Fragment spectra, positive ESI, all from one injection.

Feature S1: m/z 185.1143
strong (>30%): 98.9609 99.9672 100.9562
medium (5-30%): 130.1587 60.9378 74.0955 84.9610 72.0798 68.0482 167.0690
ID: No annotation. Retention 23.0 min.

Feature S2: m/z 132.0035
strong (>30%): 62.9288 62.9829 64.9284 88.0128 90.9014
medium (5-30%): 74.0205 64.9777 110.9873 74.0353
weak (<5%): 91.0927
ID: Likely inorganic or metal-containing ion. Retention 23.0 min.

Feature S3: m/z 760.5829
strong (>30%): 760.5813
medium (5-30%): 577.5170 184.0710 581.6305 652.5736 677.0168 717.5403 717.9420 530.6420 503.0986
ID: Tentative composition C42H83NO8P+. Retention 23.0 min.

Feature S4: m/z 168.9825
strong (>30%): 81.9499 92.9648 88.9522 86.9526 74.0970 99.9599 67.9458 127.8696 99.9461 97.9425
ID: Likely inorganic or metal-containing ion. Retention 23.0 min.

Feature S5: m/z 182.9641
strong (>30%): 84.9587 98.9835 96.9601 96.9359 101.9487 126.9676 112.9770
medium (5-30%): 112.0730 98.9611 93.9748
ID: Likely inorganic or metal-containing ion. Retention 23.0 min.

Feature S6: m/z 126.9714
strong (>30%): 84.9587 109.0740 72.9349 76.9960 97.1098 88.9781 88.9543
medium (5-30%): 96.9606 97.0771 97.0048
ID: Likely inorganic or metal-containing ion. A better scan would help confirm this. Retention 23.0 min.

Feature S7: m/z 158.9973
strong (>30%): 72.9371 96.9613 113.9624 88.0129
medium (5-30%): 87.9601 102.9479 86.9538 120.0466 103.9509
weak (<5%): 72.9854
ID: Likely inorganic or metal-containing ion. Retention 23.1 min.

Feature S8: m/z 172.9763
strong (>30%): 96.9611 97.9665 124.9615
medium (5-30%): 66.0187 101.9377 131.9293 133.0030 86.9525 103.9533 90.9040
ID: Likely inorganic or metal-containing ion. Retention 23.1 min.

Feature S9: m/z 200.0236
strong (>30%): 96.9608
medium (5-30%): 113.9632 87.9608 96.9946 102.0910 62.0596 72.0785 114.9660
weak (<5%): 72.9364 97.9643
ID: Likely inorganic or metal-containing ion. Retention 23.1 min.

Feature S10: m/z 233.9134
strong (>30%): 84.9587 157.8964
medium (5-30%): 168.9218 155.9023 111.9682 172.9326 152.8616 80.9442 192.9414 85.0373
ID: Likely inorganic or metal-containing ion. Retention 23.1 min.

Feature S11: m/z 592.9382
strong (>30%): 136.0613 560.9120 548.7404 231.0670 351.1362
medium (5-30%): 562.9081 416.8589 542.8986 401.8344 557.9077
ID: Likely inorganic or metal-containing ion. Retention 23.1 min.

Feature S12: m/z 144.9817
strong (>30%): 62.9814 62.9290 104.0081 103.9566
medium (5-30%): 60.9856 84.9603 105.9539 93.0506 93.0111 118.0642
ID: Likely inorganic or metal-containing ion. A better scan would help confirm this. Retention 23.1 min.

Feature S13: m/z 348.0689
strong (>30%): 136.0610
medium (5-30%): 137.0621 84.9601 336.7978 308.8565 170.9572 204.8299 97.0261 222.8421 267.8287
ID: [M+H]+ of C10H14N5O7P; a weak lead is adenosine 5'-monophosphate, Nc1ncnc2c1ncn2C1OC(COP(=O)(O)O)C(O)C1O or something close to it. Retention 23.1 min.
Assigned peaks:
  97.0261: C3H3N3O+•
Chance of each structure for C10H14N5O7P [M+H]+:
  adenosine 5'-monophosphate, Nc1ncnc2c1ncn2C1OC(COP(=O)(O)O)C(O)C1O (32%)
  2'-Adenylic acid, Nc1ncnc2c1ncn2C1OC(CO)C(O)C1OP(=O)(O)O (5%)
  none of these (63%)

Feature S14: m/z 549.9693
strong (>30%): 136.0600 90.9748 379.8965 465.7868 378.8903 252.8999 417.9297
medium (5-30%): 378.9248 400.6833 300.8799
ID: Likely inorganic or metal-containing ion. Retention 23.2 min.

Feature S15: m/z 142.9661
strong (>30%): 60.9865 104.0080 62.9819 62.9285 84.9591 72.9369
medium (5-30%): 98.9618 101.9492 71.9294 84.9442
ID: Likely inorganic or metal-containing ion. Retention 23.2 min.

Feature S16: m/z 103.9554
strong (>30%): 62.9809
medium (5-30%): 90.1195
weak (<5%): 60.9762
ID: Likely inorganic or metal-containing ion. Retention 23.2 min.

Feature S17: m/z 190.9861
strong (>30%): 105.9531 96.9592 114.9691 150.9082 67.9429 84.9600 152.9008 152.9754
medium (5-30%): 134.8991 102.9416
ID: Likely inorganic or metal-containing ion. Retention 23.2 min.

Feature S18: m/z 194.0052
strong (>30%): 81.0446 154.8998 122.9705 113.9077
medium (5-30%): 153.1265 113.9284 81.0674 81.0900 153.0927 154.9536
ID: Likely inorganic or metal-containing ion. Retention 23.2 min.

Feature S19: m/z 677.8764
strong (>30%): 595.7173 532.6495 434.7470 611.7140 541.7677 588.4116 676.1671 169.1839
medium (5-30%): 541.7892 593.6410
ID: Likely inorganic or metal-containing ion. Retention 23.2 min.

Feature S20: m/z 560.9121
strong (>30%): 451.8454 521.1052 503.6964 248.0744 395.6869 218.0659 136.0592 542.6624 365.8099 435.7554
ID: Likely inorganic or metal-containing ion. Retention 23.2 min.

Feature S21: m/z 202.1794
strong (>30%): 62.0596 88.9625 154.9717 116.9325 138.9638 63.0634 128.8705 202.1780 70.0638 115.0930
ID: Tentative composition C11H24NO2+. Some main peaks are unassigned, so the spectrum may be mixed. Retention 23.3 min.

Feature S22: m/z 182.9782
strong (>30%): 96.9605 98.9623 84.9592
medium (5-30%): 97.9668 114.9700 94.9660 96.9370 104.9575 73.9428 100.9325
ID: Likely inorganic or metal-containing ion. Retention 23.3 min.

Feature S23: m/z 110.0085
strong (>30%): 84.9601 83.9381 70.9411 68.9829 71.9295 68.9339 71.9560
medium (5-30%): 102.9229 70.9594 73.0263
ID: Likely inorganic or metal-containing ion. Retention 23.3 min.

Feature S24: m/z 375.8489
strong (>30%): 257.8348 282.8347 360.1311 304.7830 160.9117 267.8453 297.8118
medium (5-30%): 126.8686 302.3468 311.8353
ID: Likely inorganic or metal-containing ion. Retention 23.3 min.

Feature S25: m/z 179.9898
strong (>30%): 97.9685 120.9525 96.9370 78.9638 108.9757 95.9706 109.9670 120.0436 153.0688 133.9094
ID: Likely inorganic or metal-containing ion. Retention 23.4 min.

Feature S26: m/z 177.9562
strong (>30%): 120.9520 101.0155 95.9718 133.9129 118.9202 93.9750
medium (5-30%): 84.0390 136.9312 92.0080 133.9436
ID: Likely inorganic or metal-containing ion. Retention 23.4 min.

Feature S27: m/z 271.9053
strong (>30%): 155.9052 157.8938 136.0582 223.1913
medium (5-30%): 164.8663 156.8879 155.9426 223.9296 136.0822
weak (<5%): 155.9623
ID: Likely inorganic or metal-containing ion. Retention 23.4 min.

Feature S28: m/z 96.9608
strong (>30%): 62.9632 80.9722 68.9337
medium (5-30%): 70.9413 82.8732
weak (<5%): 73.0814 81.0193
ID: Likely inorganic or metal-containing ion. Retention 23.5 min.

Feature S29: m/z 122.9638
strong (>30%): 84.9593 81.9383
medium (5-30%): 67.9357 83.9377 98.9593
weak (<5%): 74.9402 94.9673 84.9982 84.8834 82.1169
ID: Likely inorganic or metal-containing ion. Retention 23.5 min.

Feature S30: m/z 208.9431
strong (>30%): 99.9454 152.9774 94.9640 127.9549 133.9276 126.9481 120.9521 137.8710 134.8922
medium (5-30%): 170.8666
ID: Likely inorganic or metal-containing ion. Retention 23.5 min.

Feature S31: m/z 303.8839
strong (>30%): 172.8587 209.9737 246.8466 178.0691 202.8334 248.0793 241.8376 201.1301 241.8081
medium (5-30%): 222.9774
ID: Likely inorganic or metal-containing ion. Retention 23.5 min.

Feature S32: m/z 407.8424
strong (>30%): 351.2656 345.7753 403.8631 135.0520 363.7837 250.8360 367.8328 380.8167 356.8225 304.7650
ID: Likely inorganic or metal-containing ion. Retention 23.5 min.

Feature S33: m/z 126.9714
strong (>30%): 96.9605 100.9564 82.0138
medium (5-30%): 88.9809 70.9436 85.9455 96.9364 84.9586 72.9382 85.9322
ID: Tentative composition C3H5Cl2O+. A better scan would help confirm this. Retention 23.5 min.

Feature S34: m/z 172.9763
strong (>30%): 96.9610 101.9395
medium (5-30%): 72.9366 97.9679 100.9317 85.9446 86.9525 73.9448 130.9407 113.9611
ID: Likely inorganic or metal-containing ion. Retention 23.6 min.

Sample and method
Species: Homo sapiens
MS platform: 6540 Q-TOF LC/MS
Time: 16 h
Treatment: IL-12/IL-18 plus anti-CD3/CD28
Material: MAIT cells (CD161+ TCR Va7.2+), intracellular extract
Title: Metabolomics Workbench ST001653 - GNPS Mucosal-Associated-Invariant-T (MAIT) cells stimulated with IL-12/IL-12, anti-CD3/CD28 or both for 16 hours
